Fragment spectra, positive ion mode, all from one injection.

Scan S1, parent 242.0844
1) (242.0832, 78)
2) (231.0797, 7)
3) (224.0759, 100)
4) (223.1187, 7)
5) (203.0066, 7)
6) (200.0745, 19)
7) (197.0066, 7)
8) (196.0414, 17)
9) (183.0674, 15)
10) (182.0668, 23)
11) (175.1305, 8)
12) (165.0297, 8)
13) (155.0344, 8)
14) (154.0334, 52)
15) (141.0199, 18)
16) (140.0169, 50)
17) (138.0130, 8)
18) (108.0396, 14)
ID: Ion formula probably C11H16NO3S+. Elutes at 2.1 min.
Assigned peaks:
  140.0169 C6H6NOS+
  154.0334 C7H8NOS+ loss of C4H8O2
  196.0414 C9H10NO2S+ loss of C2H6O
  200.0745 C9H14NO2S+ loss of C2H2O
  224.0759 C11H14NO2S+ loss of H2O
  242.0832 C11H16NO3S+ precursor

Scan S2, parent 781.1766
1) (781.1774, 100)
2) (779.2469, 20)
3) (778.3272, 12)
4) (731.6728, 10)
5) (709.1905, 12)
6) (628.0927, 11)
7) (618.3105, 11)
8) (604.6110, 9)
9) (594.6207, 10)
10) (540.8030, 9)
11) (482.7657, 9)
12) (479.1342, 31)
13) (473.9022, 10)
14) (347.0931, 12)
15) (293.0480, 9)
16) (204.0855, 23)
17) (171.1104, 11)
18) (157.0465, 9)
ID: Ion formula probably C32H38NaO21+. This scan alone may not settle the call. Elutes at 2.5 min.

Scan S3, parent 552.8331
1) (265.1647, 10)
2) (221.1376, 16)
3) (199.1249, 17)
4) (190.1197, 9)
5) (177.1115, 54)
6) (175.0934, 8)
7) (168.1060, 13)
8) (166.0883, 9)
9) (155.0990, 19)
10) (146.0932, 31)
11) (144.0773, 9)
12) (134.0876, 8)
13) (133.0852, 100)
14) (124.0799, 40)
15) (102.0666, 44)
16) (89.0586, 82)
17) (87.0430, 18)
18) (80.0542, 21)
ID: By mass alone: 89.0586 C4H9O2+, 87.0430 C4H7O2+. Possible markers: 89.0586 (polyethylene glycol unit). No confident formula. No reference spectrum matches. Elutes at 4.3 min.

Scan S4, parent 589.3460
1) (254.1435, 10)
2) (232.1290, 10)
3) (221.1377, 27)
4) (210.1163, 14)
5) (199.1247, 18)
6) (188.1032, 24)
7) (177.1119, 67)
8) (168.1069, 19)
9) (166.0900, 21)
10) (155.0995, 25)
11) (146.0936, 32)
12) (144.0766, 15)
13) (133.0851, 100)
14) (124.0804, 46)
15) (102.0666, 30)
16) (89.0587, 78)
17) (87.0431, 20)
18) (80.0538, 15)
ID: By mass alone: 89.0587 C4H9O2+, 87.0431 C4H7O2+. Possible markers: 89.0587 (polyethylene glycol unit). No confident formula. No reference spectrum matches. Elutes at 4.3 min.

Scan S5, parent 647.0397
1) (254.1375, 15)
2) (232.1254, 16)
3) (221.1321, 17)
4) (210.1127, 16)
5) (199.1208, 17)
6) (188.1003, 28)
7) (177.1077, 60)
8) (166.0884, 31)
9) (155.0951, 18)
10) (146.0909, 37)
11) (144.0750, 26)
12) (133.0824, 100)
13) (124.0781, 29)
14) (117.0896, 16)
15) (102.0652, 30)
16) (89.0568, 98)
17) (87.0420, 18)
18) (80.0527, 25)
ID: By mass alone: 102.0652 C3H8N3O+. No confident formula. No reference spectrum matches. Elutes at 4.3 min.

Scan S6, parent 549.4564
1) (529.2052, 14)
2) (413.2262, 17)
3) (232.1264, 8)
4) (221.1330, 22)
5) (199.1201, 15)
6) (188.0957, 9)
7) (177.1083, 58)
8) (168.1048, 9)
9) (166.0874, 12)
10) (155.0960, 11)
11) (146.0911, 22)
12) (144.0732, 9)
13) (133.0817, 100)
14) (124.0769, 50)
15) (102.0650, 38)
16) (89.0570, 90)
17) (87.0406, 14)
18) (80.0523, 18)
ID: By mass alone: 124.0769 C7H10NO+, 102.0650 C3H8N3O+. No confident formula. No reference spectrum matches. Elutes at 4.4 min.

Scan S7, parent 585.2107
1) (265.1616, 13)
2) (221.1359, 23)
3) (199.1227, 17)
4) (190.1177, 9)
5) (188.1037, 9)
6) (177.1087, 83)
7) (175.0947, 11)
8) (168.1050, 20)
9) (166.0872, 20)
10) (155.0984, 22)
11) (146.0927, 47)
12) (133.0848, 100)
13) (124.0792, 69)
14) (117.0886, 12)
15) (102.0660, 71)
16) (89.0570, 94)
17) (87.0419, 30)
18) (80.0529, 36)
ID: No confident formula. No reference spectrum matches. Elutes at 4.4 min.

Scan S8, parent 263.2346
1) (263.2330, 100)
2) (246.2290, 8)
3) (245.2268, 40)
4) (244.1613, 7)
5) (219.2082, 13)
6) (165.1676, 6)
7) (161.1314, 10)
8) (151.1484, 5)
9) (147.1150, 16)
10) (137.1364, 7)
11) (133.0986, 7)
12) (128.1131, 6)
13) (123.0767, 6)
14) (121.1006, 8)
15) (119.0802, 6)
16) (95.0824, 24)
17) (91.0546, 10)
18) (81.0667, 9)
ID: No confident formula. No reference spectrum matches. Elutes at 4.9 min.

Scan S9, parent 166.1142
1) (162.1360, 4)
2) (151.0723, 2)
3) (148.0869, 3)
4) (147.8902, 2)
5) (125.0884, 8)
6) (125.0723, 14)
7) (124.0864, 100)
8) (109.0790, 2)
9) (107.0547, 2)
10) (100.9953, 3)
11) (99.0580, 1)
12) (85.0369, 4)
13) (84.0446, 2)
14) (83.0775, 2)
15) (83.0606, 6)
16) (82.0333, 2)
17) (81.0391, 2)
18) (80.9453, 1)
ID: No confident formula. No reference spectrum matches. Elutes at 9.7 min.

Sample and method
Organism: Homo sapiens
Acquired on: impact
Study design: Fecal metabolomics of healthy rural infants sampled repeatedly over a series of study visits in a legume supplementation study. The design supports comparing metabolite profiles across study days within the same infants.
Time: day 6
Clinical group: healthy
Material: feces
Method: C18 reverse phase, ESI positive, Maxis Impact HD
Extract: ethanol-water (9:1)
Dataset: Malawi Legume Study
Keywords: Stool, metabolomics
